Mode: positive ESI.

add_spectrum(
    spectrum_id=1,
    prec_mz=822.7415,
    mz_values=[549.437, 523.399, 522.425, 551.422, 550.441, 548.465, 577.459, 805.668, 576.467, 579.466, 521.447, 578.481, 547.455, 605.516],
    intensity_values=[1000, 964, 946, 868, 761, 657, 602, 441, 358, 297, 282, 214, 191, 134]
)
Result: Ion formula probably C51H98NO6+. What was isolated is the M+2 isotope of that ion. Elutes at 27.1 min.

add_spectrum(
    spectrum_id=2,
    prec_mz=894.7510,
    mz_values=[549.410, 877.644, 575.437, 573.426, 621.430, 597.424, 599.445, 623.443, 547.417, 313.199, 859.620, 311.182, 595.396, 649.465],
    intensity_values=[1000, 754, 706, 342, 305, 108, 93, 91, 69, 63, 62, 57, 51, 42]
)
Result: Composition C57H100NO6+; not identified further. This scan alone may not settle the call. Much of the strong signal is not assigned to this ion. Elutes at 26.8 min.

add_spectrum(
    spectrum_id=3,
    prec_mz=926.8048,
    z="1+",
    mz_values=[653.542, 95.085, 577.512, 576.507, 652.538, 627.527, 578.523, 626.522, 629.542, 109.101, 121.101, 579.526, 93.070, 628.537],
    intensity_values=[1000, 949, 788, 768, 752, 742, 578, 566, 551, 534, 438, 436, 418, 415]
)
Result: Composition C59H106NO6+; not identified further. Likely class: Glycerolipids. What was isolated is the M+2 isotope of that ion. Elutes at 27.4 min.

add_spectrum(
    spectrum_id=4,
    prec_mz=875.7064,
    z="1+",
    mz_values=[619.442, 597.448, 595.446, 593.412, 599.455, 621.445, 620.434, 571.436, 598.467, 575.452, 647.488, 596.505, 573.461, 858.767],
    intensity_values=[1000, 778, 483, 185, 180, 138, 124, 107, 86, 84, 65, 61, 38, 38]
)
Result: Composition C55H96NaO6+; not identified further. This scan alone may not settle the call. Elutes at 26.9 min.

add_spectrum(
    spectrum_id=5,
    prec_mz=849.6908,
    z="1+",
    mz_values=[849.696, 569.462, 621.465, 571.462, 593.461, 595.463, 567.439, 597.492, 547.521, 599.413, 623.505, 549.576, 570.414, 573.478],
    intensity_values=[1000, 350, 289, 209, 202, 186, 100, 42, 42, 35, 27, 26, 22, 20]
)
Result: Ion formula probably C53H94NaO6+. Elutes at 26.7 min.

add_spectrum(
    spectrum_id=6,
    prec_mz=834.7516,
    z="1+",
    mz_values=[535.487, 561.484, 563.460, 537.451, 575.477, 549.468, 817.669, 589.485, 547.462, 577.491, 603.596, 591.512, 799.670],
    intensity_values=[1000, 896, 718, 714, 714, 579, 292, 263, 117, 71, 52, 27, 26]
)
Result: Ion formula probably C52H100NO6+. This scan alone may not settle the call. Much of the strong signal is not assigned to this ion. Elutes at 27.3 min.

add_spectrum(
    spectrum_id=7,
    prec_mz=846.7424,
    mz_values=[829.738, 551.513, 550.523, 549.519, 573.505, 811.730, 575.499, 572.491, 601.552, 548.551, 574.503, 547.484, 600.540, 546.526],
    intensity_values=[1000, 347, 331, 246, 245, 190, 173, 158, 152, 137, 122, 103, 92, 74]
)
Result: Composition C53H98NO6+; not identified further. What was isolated is the M+2 isotope of that ion. Elutes at 26.8 min.

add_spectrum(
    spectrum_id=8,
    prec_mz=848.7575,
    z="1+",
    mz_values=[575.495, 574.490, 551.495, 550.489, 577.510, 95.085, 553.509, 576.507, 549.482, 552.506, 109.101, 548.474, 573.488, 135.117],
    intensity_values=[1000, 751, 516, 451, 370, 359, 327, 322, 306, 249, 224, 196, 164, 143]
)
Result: Composition C53H100NO6+; not identified further. What was isolated is the M+2 isotope of that ion. Elutes at 27.3 min.

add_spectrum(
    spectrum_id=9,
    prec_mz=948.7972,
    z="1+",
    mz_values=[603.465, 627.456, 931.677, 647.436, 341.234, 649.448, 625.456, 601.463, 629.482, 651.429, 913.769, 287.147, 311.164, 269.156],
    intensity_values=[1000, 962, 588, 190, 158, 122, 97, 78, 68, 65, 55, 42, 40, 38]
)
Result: Ion formula probably C61H106NO6+. Elutes at 27.4 min.

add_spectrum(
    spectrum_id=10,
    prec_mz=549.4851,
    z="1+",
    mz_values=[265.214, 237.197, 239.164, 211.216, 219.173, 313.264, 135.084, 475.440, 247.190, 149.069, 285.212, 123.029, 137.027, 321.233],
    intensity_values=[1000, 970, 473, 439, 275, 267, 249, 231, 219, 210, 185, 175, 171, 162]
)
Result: Composition C35H65O4+; not identified further. This scan alone may not settle the call. Elutes at 27.6 min.

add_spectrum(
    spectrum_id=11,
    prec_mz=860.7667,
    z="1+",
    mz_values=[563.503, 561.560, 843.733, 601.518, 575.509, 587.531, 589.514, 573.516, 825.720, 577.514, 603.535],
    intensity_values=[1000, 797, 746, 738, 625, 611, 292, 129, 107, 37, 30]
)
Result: Ion formula probably C54H102NO6+. This scan alone may not settle the call. Elutes at 27.4 min.
Fragment ions: m/z 561.560 C38H73O2+; m/z 563.503 C36H67O4+; m/z 601.518 C39H69O4+

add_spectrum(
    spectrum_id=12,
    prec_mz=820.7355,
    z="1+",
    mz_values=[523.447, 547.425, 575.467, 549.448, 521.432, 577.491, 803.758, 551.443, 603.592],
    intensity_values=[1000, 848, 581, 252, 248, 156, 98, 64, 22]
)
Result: Composition C51H98NO6+; not identified further. This scan alone may not settle the call. Much of the strong signal is not assigned to this ion. Elutes at 27.2 min.

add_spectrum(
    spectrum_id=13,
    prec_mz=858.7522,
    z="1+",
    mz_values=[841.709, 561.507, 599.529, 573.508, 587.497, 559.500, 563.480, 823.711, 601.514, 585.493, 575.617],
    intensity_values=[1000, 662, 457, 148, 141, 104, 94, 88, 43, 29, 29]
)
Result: Composition C54H100NO6+; not identified further. This scan alone may not settle the call. Elutes at 26.9 min.

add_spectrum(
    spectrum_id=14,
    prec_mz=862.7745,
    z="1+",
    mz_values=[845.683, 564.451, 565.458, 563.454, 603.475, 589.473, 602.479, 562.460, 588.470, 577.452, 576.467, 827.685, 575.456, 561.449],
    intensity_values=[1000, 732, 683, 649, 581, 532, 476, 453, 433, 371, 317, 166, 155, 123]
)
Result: Ion formula probably C54H102NO6+. What was isolated is the M+2 isotope of that ion. Elutes at 27.4 min.

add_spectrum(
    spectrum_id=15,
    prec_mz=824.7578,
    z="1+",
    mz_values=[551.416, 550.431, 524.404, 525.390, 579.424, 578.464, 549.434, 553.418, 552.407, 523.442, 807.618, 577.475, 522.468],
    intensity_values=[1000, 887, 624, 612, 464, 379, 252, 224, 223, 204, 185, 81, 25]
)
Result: Ion formula probably C51H100NO6+. What was isolated is the M+2 isotope of that ion. Elutes at 27.6 min.

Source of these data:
Sample origin: Homo sapiens
MS platform: LTQ Velos ETD
Method: LC-MS/MS lipidomics positive mode
Clinical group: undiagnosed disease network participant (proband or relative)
Material: blood plasma
Title: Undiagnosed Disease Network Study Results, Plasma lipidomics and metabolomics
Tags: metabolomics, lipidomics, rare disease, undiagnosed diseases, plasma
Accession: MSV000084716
